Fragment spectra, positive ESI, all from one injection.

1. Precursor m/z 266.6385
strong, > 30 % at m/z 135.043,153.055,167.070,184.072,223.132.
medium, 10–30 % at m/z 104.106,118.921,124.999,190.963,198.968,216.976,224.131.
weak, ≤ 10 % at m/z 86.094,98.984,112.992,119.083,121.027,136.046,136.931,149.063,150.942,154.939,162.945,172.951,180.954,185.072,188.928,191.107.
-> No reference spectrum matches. No formula scored well. RT = 368 s

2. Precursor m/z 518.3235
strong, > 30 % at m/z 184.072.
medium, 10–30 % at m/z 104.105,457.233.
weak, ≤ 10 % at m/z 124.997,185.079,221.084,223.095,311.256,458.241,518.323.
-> C26H49NO7P+; most likely C26H48NO7P as [M+H]+. No structure assigned. Likely class: Glycerophospholipids. RT = 372 s.
Annotated peaks: 518.323 = C26H49NO7P+ (precursor) | 311.256 = C19H35O3+ | 223.095 = C12H15O4+ | 185.079 = C9H13O4+ | 184.072 = C5H15NO4P+

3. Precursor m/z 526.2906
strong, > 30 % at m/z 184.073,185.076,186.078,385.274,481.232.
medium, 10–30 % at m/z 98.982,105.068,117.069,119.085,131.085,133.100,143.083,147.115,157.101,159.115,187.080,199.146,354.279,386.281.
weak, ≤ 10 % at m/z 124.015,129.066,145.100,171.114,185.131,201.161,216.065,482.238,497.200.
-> The ion is C27H45NO7P+. This scan alone may not settle the call. RT = 375 s

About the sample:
Sample origin: Homo sapiens
Acquired on: maXis
Study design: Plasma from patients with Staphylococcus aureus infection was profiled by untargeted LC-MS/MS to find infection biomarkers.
Material: plasma
Title: S aureus infection biomarkers
Tags: GNPS, Metabolomics, plasma, human
